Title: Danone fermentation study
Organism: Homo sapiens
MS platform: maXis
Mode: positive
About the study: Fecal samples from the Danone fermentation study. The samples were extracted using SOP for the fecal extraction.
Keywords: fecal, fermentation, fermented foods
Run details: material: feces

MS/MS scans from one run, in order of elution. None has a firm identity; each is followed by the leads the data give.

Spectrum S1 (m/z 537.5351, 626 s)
#1 282.279:100 C18H36NO+
#2 537.534:87 C34H69N2O2+ (precursor)
#3 283.282:35
#4 299.307:27
#5 281.293:20 C18H37N2+
#6 300.306:14
#7 310.317:5
#8 535.324:5
#9 311.306:5 C19H39N2O+
#10 183.143:4
ID: Tentatively N-[2-(hexadecanoylamino)ethyl]hexadecanamide, CCCCCCCCCCCCCCCC(=O)NCCNC(=O)CCCCCCCCCCCCCCC or a related isomer (C34H68N2O2, [M+H]+). A better scan would help confirm this.
Chance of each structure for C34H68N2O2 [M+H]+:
N-[2-(hexadecanoylamino)ethyl]hexadecanamide, CCCCCCCCCCCCCCCC(=O)NCCNC(=O)CCCCCCCCCCCCCCC: 0.70
something else: 0.30

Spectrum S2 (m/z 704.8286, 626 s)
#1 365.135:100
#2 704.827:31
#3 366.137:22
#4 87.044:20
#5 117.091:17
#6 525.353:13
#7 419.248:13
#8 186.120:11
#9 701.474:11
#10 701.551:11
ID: Small ions: 117.091 C6H13O2+, 87.044 C4H7O2+.

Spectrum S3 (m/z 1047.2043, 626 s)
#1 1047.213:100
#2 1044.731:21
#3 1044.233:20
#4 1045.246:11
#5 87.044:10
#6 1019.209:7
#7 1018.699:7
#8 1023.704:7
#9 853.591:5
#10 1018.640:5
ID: Precursor loses CO to 1019.209. Small ions: 87.044 C4H7O2+.

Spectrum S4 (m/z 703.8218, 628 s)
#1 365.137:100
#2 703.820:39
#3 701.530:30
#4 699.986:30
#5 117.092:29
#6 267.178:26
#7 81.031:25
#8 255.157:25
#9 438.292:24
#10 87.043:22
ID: Small ions: 117.092 C6H13O2+, 87.043 C4H7O2+.

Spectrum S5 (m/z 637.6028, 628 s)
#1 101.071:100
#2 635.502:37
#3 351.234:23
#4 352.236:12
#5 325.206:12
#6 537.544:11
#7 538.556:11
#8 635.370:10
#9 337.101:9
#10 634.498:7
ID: Likely inorganic or metal-containing ion. A better scan would help confirm this.

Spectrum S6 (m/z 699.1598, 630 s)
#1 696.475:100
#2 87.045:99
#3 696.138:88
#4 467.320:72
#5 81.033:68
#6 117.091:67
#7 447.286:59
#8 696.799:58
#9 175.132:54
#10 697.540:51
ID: Small ions: 117.091 C6H13O2+.

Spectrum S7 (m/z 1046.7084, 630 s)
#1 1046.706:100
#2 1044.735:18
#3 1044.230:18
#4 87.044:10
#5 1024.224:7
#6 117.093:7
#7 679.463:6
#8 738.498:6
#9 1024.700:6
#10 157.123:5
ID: Small ions: 157.123 C9H17O2+, 87.044 C4H7O2+.

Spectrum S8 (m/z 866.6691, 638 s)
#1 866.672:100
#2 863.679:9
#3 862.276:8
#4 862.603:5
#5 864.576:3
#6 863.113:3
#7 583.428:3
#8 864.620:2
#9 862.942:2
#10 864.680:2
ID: Ion formula probably C48H93NNaO10+. This ion alone may not settle the call.

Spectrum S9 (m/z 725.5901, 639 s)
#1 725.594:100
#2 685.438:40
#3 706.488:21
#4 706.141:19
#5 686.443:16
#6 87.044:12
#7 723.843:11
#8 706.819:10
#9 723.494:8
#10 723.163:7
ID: Small ions: 87.044 C4H7O2+.

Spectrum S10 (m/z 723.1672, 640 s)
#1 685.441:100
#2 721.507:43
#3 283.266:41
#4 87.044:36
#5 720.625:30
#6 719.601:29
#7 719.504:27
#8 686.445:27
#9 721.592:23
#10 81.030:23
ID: Small ions: 87.044 C4H7O2+.

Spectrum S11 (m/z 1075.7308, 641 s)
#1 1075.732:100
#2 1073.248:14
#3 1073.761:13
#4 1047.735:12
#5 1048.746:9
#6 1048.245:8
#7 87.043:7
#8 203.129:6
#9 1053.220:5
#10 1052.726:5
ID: Precursor loses CO to 1047.735. Small ions: 87.043 C4H7O2+.

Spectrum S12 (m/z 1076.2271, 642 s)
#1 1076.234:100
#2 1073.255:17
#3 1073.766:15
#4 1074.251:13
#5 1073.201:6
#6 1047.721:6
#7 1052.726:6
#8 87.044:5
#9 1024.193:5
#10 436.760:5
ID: Small ions: 87.044 C4H7O2+.

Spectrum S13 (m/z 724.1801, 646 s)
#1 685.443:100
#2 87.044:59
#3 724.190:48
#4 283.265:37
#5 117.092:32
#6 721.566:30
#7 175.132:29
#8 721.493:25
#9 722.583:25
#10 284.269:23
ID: Small ions: 117.092 C6H13O2+, 87.044 C4H7O2+.

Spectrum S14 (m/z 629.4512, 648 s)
#1 629.454:100 C37H61N2O6+ (precursor)
#2 233.077:42 C8H13N2O6+
#3 234.083:13
#4 215.069:10 C13H11O3+
#5 161.132:9 C12H17+
#6 627.493:7
#7 626.429:7
#8 397.389:6
#9 563.377:6
#10 172.036:5 C7H8O5+•
ID: Ion formula probably C37H61N2O6+. A better scan would help confirm this.

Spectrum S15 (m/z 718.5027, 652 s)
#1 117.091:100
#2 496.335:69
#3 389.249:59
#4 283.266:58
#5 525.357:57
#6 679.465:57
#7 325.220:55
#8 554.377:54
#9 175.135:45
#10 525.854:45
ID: Small ions: 117.091 C6H13O2+.
